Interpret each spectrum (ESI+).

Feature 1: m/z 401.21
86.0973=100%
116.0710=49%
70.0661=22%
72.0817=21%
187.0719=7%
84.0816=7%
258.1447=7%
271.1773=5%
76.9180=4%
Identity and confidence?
By mass alone: 116.0710 C5H10NO2+, 86.0973 C5H12N+, 84.0816 C5H10N+, 72.0817 C4H10N+, 70.0661 C4H8N+. Possible markers: 86.0973 (leucine or isoleucine immonium), 70.0661 (proline immonium). Formula: undetermined. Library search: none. It comes off at 13.5 min.

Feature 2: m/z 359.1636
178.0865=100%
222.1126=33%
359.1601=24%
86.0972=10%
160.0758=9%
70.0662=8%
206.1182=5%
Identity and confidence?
Tentative composition C15H24N3O7+. What was isolated is the M+1 isotope of that ion. It comes off at 13.5 min.

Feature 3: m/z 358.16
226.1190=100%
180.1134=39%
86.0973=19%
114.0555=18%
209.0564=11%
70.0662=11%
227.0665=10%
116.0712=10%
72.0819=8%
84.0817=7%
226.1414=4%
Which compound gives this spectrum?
By mass alone: 116.0712 C5H10NO2+, 86.0973 C5H12N+, 84.0817 C5H10N+, 72.0819 C4H10N+, 70.0662 C4H8N+. Possible markers: 86.0973 (leucine or isoleucine immonium). Formula: undetermined. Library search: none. It comes off at 13.5 min.

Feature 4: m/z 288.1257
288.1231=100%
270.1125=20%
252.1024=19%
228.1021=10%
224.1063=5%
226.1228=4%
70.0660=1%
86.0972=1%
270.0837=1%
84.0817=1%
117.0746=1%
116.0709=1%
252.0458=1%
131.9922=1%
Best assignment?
By mass alone: 86.0972 C5H12N+, 70.0660 C4H8N+. Formula: undetermined. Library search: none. It comes off at 13.5 min.

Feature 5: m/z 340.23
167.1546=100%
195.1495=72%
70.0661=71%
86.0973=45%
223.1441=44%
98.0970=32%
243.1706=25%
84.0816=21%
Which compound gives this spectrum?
By mass alone: 98.0970 C6H12N+, 86.0973 C5H12N+, 84.0816 C5H10N+, 70.0661 C4H8N+. Possible markers: 86.0973 (leucine or isoleucine immonium), 84.0816 (lysine or pipecolate immonium), 70.0661 (proline immonium). Formula: undetermined. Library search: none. It comes off at 13.6 min.

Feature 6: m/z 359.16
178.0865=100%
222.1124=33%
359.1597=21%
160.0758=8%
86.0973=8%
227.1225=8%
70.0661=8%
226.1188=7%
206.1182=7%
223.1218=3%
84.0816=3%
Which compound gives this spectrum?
By mass alone: 86.0973 C5H12N+, 70.0661 C4H8N+. Formula: undetermined. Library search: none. It comes off at 13.5 min.

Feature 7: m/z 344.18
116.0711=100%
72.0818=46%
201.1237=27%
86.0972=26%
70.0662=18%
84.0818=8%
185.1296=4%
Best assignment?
By mass alone: 116.0711 C5H10NO2+, 86.0972 C5H12N+, 84.0818 C5H10N+, 72.0818 C4H10N+, 70.0662 C4H8N+. Possible markers: 86.0972 (leucine or isoleucine immonium), 70.0662 (proline immonium). Formula: undetermined. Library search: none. It comes off at 13.6 min.

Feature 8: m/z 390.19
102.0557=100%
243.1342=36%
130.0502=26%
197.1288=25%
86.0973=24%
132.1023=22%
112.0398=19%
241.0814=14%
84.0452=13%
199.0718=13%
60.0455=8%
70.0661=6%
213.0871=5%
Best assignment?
By mass alone: 102.0557 C4H8NO2+, 86.0973 C5H12N+, 84.0452 C4H6NO+, 70.0661 C4H8N+, 60.0455 C2H6NO+. Possible markers: 86.0973 (leucine or isoleucine immonium). Formula: undetermined. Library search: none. It comes off at 13.6 min.

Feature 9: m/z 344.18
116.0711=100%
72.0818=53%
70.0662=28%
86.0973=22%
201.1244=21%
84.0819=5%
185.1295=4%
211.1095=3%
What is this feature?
By mass alone: 116.0711 C5H10NO2+, 86.0973 C5H12N+, 84.0819 C5H10N+, 72.0818 C4H10N+, 70.0662 C4H8N+. Possible markers: 86.0973 (leucine or isoleucine immonium), 70.0662 (proline immonium). Formula: undetermined. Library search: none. It comes off at 13.6 min.

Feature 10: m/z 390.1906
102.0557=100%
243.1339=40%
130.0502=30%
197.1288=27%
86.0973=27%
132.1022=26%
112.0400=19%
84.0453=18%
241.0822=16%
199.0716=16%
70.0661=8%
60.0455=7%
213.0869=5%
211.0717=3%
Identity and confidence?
By mass alone: 112.0400 C5H6NO2+, 102.0557 C4H8NO2+, 86.0973 C5H12N+, 84.0453 C4H6NO+, 70.0661 C4H8N+, 60.0455 C2H6NO+. Possible markers: 86.0973 (leucine or isoleucine immonium), 84.0453 (glutamate or glutamine fragment). Formula: undetermined. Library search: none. It comes off at 13.6 min.

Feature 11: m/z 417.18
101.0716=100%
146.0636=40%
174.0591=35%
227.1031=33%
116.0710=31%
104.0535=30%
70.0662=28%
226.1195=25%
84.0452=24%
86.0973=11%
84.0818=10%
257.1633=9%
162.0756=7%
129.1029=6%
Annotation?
By mass alone: 116.0710 C5H10NO2+, 101.0716 C4H9N2O+, 86.0973 C5H12N+, 84.0818 C5H10N+, 84.0452 C4H6NO+, 70.0662 C4H8N+. Possible markers: 84.0452 (glutamate or glutamine fragment), 70.0662 (proline immonium). Formula: undetermined. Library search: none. It comes off at 13.6 min.

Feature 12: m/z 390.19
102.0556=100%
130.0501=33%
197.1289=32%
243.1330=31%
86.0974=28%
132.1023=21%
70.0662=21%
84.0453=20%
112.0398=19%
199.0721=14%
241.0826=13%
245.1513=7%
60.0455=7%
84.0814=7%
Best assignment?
By mass alone: 102.0556 C4H8NO2+, 86.0974 C5H12N+, 84.0814 C5H10N+, 84.0453 C4H6NO+, 70.0662 C4H8N+, 60.0455 C2H6NO+. Possible markers: 86.0974 (leucine or isoleucine immonium), 84.0453 (glutamate or glutamine fragment), 70.0662 (proline immonium). Formula: undetermined. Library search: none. It comes off at 13.5 min.

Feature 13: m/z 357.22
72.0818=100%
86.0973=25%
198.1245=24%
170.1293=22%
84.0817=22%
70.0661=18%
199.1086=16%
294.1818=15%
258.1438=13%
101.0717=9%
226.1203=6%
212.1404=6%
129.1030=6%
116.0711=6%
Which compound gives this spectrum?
By mass alone: 116.0711 C5H10NO2+, 101.0717 C4H9N2O+, 86.0973 C5H12N+, 84.0817 C5H10N+, 72.0818 C4H10N+, 70.0661 C4H8N+. Possible markers: 86.0973 (leucine or isoleucine immonium), 84.0817 (lysine or pipecolate immonium), 70.0661 (proline immonium). Formula: undetermined. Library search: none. It comes off at 13.6 min.

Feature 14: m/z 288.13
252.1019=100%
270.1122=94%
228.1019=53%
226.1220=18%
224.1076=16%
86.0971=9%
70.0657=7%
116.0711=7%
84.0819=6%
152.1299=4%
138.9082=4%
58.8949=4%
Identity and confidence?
By mass alone: 116.0711 C5H10NO2+, 86.0971 C5H12N+, 84.0819 C5H10N+, 70.0657 C4H8N+. Formula: undetermined. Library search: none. It comes off at 13.5 min.

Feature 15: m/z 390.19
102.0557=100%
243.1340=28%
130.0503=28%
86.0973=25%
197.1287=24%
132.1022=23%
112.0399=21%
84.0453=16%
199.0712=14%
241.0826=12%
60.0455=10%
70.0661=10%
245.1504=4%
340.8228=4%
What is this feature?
By mass alone: 102.0557 C4H8NO2+, 86.0973 C5H12N+, 84.0453 C4H6NO+, 70.0661 C4H8N+, 60.0455 C2H6NO+. Possible markers: 86.0973 (leucine or isoleucine immonium), 84.0453 (glutamate or glutamine fragment). Formula: undetermined. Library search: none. It comes off at 13.5 min.

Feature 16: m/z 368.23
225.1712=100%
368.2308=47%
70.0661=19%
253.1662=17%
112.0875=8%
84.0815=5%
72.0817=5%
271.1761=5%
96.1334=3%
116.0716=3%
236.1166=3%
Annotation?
By mass alone: 84.0815 C5H10N+, 70.0661 C4H8N+. Possible markers: 70.0661 (proline immonium). Formula: undetermined. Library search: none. It comes off at 13.5 min.

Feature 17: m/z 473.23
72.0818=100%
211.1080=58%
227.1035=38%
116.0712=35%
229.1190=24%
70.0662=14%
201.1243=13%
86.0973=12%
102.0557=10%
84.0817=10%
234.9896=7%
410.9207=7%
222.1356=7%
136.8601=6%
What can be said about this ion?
By mass alone: 116.0712 C5H10NO2+, 102.0557 C4H8NO2+, 86.0973 C5H12N+, 84.0817 C5H10N+, 72.0818 C4H10N+, 70.0662 C4H8N+. Formula: undetermined. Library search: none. It comes off at 13.5 min.

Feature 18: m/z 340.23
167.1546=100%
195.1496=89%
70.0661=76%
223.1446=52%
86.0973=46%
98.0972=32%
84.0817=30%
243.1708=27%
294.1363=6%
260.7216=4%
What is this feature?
By mass alone: 98.0972 C6H12N+, 86.0973 C5H12N+, 84.0817 C5H10N+, 70.0661 C4H8N+. Possible markers: 86.0973 (leucine or isoleucine immonium), 84.0817 (lysine or pipecolate immonium), 70.0661 (proline immonium). Formula: undetermined. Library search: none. It comes off at 13.5 min.

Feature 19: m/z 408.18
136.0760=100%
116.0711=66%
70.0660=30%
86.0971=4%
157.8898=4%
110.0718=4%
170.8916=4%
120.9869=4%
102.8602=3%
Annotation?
By mass alone: 116.0711 C5H10NO2+, 70.0660 C4H8N+. Possible markers: 70.0660 (proline immonium). Formula: undetermined. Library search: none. It comes off at 13.5 min.

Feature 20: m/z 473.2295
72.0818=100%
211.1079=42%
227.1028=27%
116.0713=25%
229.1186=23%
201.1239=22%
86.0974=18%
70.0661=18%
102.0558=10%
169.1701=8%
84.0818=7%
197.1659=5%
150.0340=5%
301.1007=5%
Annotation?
By mass alone: 169.1701 C10H21N2+, 116.0713 C5H10NO2+, 102.0558 C4H8NO2+, 86.0974 C5H12N+, 84.0818 C5H10N+, 72.0818 C4H10N+, 70.0661 C4H8N+. Possible markers: 86.0974 (leucine or isoleucine immonium), 70.0661 (proline immonium). Formula: undetermined. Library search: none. It comes off at 13.6 min.

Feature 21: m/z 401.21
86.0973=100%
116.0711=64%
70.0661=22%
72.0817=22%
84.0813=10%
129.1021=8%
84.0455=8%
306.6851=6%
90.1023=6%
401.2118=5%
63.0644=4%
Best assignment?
By mass alone: 116.0711 C5H10NO2+, 90.1023 C3H12N3+, 86.0973 C5H12N+, 84.0813 C5H10N+, 84.0455 C4H6NO+, 72.0817 C4H10N+, 70.0661 C4H8N+. Possible markers: 86.0973 (leucine or isoleucine immonium), 70.0661 (proline immonium). Formula: undetermined. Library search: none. It comes off at 13.5 min.

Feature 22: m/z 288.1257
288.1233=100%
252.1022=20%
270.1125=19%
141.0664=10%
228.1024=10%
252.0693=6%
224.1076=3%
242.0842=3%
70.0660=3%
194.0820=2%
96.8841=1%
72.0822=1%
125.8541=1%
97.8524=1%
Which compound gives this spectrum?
By mass alone: 72.0822 C4H10N+, 70.0660 C4H8N+. Formula: undetermined. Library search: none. It comes off at 13.6 min.

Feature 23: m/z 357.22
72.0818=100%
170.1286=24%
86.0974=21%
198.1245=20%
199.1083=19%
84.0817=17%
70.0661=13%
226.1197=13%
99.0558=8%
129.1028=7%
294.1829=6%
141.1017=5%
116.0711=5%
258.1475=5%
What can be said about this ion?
By mass alone: 86.0974 C5H12N+, 84.0817 C5H10N+, 72.0818 C4H10N+, 70.0661 C4H8N+. Possible markers: 86.0974 (leucine or isoleucine immonium), 84.0817 (lysine or pipecolate immonium). Formula: undetermined. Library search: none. It comes off at 13.6 min.

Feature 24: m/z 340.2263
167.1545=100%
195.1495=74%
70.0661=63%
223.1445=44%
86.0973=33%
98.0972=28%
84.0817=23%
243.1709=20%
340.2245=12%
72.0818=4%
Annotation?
By mass alone: 98.0972 C6H12N+, 86.0973 C5H12N+, 84.0817 C5H10N+, 70.0661 C4H8N+. Possible markers: 86.0973 (leucine or isoleucine immonium), 84.0817 (lysine or pipecolate immonium), 70.0661 (proline immonium). Formula: undetermined. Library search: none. It comes off at 13.6 min.

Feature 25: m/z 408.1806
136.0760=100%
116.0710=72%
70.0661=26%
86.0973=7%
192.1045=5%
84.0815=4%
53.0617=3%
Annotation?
By mass alone: 116.0710 C5H10NO2+, 86.0973 C5H12N+, 70.0661 C4H8N+. Possible markers: 70.0661 (proline immonium). Formula: undetermined. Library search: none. It comes off at 13.5 min.

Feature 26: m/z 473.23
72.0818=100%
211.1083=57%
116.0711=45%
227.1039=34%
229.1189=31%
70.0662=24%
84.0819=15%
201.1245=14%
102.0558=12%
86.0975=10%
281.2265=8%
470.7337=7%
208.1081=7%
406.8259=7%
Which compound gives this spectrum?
By mass alone: 116.0711 C5H10NO2+, 102.0558 C4H8NO2+, 86.0975 C5H12N+, 84.0819 C5H10N+, 72.0818 C4H10N+, 70.0662 C4H8N+. Possible markers: 70.0662 (proline immonium). Formula: undetermined. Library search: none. It comes off at 13.6 min.

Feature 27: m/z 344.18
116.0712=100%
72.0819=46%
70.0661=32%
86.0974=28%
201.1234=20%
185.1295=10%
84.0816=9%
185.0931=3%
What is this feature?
By mass alone: 116.0712 C5H10NO2+, 86.0974 C5H12N+, 84.0816 C5H10N+, 72.0819 C4H10N+, 70.0661 C4H8N+. Possible markers: 86.0974 (leucine or isoleucine immonium), 70.0661 (proline immonium). Formula: undetermined. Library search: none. It comes off at 13.6 min.

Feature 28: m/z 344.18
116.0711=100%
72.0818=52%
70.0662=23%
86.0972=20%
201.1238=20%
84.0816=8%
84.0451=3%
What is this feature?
By mass alone: 116.0711 C5H10NO2+, 86.0972 C5H12N+, 84.0816 C5H10N+, 72.0818 C4H10N+, 70.0662 C4H8N+. Possible markers: 86.0972 (leucine or isoleucine immonium), 70.0662 (proline immonium). Formula: undetermined. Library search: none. It comes off at 13.5 min.

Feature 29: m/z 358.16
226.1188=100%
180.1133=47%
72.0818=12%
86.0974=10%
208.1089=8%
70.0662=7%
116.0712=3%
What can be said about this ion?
By mass alone: 86.0974 C5H12N+, 72.0818 C4H10N+, 70.0662 C4H8N+. Formula: undetermined. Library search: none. It comes off at 13.6 min.

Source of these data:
Organism: Streptomyces coelicolor
Mass spectrometer: Diones UltiMate 3000
Preparation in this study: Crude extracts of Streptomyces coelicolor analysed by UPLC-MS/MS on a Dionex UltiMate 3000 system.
Dataset: Streptomyces data August 2019
Tags: Streptomyces
